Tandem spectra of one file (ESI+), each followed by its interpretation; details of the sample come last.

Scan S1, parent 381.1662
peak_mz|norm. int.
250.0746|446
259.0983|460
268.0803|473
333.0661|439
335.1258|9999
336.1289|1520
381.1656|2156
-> Likely formula C21H26O5 ([M+Na]+, ion C21H26NaO5+). This ion alone may not settle the call. (p = 0.87). Eluted at 8.1 min.
Assigned peaks: m/z 381.1656 C21H26NaO5+ precursor; m/z 335.1258 C19H20NaO4+ (loss of C2H6O)

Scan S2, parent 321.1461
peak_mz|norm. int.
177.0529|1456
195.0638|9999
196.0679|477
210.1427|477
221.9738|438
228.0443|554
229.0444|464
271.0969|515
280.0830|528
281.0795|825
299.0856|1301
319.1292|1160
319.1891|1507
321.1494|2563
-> Ion formula probably C19H22NaO3+. This ion alone may not settle the call. Some main peaks are unassigned, so the spectrum may be mixed. Eluted at 8.3 min.

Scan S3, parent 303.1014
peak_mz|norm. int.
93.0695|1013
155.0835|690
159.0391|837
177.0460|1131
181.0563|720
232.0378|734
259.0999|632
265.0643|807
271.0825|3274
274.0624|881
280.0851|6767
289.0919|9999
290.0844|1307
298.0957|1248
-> Ion formula probably C20H15O3+. Some main peaks are unassigned, so the spectrum may be mixed. Eluted at 8.4 min.

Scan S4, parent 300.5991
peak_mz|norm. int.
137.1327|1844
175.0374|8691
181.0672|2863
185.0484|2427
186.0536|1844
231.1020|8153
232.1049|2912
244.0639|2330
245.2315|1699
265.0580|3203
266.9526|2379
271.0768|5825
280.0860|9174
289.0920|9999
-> No confident match or formula. Eluted at 8.4 min.

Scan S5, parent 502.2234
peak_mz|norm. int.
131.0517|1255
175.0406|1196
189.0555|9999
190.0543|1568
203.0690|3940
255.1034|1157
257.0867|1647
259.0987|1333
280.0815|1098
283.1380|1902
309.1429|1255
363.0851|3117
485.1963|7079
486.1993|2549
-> Likely formula C30H28O6 ([M+NH4]+, ion C30H32NO6+). A better scan would help confirm this. (p = 0.92). Eluted at 8.4 min.
Assigned peaks: m/z 485.1963 C30H29O6+ (loss of NH3); m/z 363.0851 C21H15O6+; m/z 280.0815 C13H14NO6+; m/z 203.0690 C12H11O3+; m/z 189.0555 C11H9O3+

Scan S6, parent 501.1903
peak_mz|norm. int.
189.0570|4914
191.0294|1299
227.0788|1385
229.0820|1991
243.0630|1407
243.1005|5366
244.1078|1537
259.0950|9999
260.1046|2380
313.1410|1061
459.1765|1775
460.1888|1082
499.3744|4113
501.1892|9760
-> Neutral losses: C2H2O to 459.1765. Eluted at 8.6 min.

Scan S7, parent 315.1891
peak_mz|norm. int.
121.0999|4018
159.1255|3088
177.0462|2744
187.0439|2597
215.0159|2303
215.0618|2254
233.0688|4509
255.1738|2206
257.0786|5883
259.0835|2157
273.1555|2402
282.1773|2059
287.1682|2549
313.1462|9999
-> Unassigned. Eluted at 8.7 min.

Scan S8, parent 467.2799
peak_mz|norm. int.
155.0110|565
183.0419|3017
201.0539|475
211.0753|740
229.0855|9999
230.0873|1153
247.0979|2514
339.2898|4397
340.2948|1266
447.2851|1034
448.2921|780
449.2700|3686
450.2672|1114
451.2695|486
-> Neutral losses: H2O to 449.2700. Eluted at 9.0 min.

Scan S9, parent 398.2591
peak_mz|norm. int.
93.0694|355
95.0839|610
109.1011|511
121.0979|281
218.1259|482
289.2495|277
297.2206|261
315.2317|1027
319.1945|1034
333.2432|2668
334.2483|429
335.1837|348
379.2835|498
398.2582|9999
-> Small ions: 109.1011 C8H13+. Eluted at 9.5 min.

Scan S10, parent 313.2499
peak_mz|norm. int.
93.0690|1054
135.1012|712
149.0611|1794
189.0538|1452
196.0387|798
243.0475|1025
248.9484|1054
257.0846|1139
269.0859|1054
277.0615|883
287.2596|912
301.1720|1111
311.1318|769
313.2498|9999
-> Ion formula probably C20H34NaO+. This ion alone may not settle the call. Eluted at 9.8 min.

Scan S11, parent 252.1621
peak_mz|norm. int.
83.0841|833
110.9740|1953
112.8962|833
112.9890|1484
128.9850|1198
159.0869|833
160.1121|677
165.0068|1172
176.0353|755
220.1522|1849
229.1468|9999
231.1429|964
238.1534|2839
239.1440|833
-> Unknown. Eluted at 10.8 min.

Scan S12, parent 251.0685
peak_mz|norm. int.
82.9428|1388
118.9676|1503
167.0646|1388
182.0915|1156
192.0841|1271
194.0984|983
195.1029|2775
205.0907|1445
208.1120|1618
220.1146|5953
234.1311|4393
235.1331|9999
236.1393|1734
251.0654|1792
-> Composition C14H12NaO3+; not identified further. This ion alone may not settle the call. Eluted at 10.8 min.

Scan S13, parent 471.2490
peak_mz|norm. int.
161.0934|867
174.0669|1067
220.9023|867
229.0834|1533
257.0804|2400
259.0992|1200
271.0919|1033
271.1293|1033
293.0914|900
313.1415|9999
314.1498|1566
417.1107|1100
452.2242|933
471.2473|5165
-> Tentative formulas, best first: C26H35N2O6+ (63% of fragment height). Eluted at 11.0 min.

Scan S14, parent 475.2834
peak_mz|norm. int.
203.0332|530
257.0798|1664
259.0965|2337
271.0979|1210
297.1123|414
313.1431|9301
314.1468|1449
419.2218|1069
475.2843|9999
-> Neutral losses: C4H8 to 419.2218. Tentative formulas, best first: C23H43N2O6S+ (100% of fragment height). Eluted at 11.2 min.

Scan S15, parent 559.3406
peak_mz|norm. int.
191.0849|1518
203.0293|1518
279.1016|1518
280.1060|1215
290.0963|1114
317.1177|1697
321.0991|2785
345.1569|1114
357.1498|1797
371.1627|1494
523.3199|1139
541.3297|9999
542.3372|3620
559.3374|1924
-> Neutral losses: H2O to 541.3297, 2 H2O to 523.3199. Eluted at 11.3 min.

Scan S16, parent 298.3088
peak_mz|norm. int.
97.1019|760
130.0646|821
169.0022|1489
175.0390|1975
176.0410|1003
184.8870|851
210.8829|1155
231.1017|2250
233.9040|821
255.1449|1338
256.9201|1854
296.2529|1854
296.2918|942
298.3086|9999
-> Ion formula probably C19H40NO+. A better scan would help confirm this. Some main peaks are unassigned, so the spectrum may be mixed. Eluted at 11.7 min.

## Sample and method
Source: Citrus sinensis
MS platform: maXis 4G
Preparation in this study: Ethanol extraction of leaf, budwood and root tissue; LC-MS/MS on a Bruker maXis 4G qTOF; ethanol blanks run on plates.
Sample metadata: material: Roots; health: Sick; disease rating: 5; strain: Hamlin scion; setting: orchard grove; genotype: rootstock Swingle; extract: ethanol
Project: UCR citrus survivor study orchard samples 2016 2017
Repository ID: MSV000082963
